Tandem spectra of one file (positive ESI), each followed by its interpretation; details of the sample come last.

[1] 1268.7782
Top: 89.0599 [C4H9O2+],133.0860 [C6H13O3+]
Mid: 117.0912 [C6H13O2+],131.0703 [C6H11O3+],175.0966 [C8H15O4+],177.1121 [C8H17O4+],1268.7794 [C56H118NO29+ precursor]
Low: 113.0599,219.1228,221.1377
Assignment: [M+NH4]+ of C56H114O29; best candidate, uncertain: OCCOCCOCCOCCOCCOCCOCCOCCOCCOCCOCCOCCOCCOCCOCCOCCOCCOCCOCCOCCOCCOCCOCCOCCOCCOCCOCCOCCO. Confidence 0.51. It comes off at 257 s.
Structure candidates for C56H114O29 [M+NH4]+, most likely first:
- OCCOCCOCCOCCOCCOCCOCCOCCOCCOCCOCCOCCOCCOCCOCCOCCOCCOCCOCCOCCOCCOCCOCCOCCOCCOCCOCCOCCO: 0.51
- something else: 0.49

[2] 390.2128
Top: 169.0858 [C9H13O3+]
High: 97.0651 [C6H9O+],109.0651 [C7H9O+],111.0443 [C6H7O2+],123.0805
Mid: 95.0858 [C7H11+],99.0443 [C5H7O2+],101.0601 [C5H9O2+],111.0807 [C7H11O+],113.0599 [C6H9O2+],121.1012 [C9H13+],125.0598 [C7H9O2+],153.0910 [C9H13O2+],157.0861 [C8H13O3+],171.1016 [C9H15O3+],207.1379 [C13H19O2+],295.1536 [C16H23O5+ (C2H9NO3 lost)],355.1743 [C18H27O7+ (H2O + NH3 lost)]
Assignment: Likely formula C18H28O8 ([M+NH4]+, ion C18H32NO8+). Confidence 0.88. It comes off at 258 s.

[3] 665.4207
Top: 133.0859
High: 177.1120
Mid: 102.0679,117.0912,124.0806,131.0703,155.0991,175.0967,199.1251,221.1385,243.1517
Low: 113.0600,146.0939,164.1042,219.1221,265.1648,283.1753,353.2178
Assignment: Formula candidates: C37H62O8P+ (95% of fragment height). It comes off at 259 s.

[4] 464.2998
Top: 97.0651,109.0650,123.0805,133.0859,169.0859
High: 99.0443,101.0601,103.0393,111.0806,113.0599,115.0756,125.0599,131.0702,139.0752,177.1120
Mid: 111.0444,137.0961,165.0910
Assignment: Small ions: 103.0393 C4H7O3+. Formula candidates: C26H42NO6+ (100% of fragment height). It comes off at 263 s.

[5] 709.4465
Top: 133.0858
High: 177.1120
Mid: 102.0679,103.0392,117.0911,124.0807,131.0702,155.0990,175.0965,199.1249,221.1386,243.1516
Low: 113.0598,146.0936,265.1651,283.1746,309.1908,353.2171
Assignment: Small ions: 103.0392 C4H7O3+. Formula candidates: C39H66O9P+ (96% of fragment height). It comes off at 263 s.

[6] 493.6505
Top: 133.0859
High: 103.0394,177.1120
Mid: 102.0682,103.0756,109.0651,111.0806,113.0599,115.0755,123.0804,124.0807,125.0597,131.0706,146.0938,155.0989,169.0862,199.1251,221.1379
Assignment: Small ions: 103.0394 C4H7O3+. It comes off at 266 s.

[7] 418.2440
Top: 97.0651 [C6H9O+],115.0756 [C6H11O2+]
High: 101.0601 [C5H9O2+],109.0651 [C7H9O+],123.0806,125.0598 [C7H9O2+],130.1591,169.0859 [C9H13O3+]
Mid: 74.0965,95.0858 [C7H11+],97.1015 [C7H13+],99.0443 [C5H7O2+],111.0443 [C6H7O2+],111.0807 [C7H11O+],113.0599 [C6H9O2+],139.0752 [C8H11O2+],143.0704 [C7H11O3+],165.0911 [C10H13O2+]
Assignment: Ion formula probably C20H36NO8+. Confidence 0.80. It comes off at 270 s.

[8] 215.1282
Top: 133.1012 [C10H13+ (CH6O4 lost)],215.1276 [C11H19O4+ precursor]
High: 97.0651 [C6H9O+],151.1118 [C10H15O+ (CH2O2 + H2O lost)]
Mid: 67.0543 [C5H7+],81.0700 [C6H9+],91.0545 [C7H7+],95.0858 [C7H11+],99.0444 [C5H7O2+],105.0702 [C8H9+],107.0859 [C8H11+],109.1015 [C8H13+],113.0600 [C6H9O2+],123.0806,137.0960 [C9H13O+ (C2H6O3 lost)],161.0961 [C11H13O+ (3 H2O lost)],179.1066 [C11H15O2+ (2 H2O lost)],197.1168 [C11H17O3+ (H2O lost)]
Assignment: A weak lead: FA 11:2;O2, C11H18O4, [M+H]+. Confidence 0.60. It comes off at 273 s.

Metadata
Organism listed for the study: Cyanobacteria
Acquired on: Q Exactive
Study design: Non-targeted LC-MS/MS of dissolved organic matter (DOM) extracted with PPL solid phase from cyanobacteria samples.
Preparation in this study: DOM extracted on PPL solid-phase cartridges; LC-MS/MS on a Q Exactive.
Extract: PPL solid phase extraction
Material: dissolved organic matter PPL extract
Project: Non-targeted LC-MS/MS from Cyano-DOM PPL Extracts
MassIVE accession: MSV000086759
